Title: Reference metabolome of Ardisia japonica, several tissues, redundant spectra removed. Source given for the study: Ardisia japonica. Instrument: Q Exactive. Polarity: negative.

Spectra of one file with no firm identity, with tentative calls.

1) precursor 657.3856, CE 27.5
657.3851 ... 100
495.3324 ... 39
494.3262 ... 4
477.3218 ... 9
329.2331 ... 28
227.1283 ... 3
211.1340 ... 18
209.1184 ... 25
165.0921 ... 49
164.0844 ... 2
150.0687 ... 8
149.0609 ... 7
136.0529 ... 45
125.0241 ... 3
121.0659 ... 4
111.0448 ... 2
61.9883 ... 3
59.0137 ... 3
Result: Mass differences fit C6H10O5 to 495.3324, C6H12O6 to 477.3218. Assigned ions: 495.3324 C28H47O7-, 477.3218 C28H45O6-, 329.2331 C18H33O5-, 211.1340 C12H19O3-, 209.1184 C12H17O3-, 165.0921 C10H13O2-. Ion C34H57O12-, likely [M-H]- of C34H58O12; structure open.

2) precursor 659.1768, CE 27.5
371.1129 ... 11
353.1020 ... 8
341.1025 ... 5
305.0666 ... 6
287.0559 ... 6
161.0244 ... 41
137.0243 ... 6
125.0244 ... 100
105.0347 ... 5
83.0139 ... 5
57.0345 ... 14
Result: Fragments: 161.0244 C9H5O3-, 125.0244 C6H5O3-, 57.0345 C3H5O-. Ion C35H31O13-, likely [M-H]- of C35H32O13; structure open.

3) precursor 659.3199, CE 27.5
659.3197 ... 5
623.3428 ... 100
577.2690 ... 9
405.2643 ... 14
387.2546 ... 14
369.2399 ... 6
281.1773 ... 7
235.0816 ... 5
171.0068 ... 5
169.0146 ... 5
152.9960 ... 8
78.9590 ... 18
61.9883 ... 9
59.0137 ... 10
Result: Mass differences fit HCl to 623.3428. Fragments with one fitting formula: 59.0137 C2H3O2-.

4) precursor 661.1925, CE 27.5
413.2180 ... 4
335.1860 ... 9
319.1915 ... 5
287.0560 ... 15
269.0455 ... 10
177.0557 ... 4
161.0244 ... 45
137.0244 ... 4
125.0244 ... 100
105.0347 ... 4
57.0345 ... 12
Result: Fragments with one fitting formula: 125.0244 C6H5O3-, 57.0345 C3H5O-. Formula candidates: C27H37N2O15S- 0.27.

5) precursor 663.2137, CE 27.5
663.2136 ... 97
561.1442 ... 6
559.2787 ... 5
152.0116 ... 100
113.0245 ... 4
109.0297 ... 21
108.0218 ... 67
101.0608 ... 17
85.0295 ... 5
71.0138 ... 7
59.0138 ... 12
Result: Assigned ions: 109.0297 C6H5O2-, 101.0608 C5H9O2-, 59.0138 C2H3O2-. Best ion formula, uncertain: C28H39O18-.

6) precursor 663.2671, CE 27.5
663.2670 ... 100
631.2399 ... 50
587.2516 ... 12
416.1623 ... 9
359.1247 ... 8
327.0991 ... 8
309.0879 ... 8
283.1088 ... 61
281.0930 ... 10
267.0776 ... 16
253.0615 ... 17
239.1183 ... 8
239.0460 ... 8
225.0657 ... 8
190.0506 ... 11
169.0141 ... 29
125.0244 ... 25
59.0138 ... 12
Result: Mass differences fit CH4O to 631.2399. Fragments with one fitting formula: 125.0244 C6H5O3-, 59.0138 C2H3O2-. Formula candidates: C34H39N4O10- 0.28.

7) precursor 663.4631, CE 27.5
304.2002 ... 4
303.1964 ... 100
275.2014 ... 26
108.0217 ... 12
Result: Main product ions: 303.1964 C19H27O3-, 275.2014 C18H27O2-. Best ion formula, uncertain: C42H63O6-.

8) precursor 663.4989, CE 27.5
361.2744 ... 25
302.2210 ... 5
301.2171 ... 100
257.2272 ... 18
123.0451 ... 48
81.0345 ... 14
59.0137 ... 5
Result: Best ion formula, uncertain: C43H67O5-.
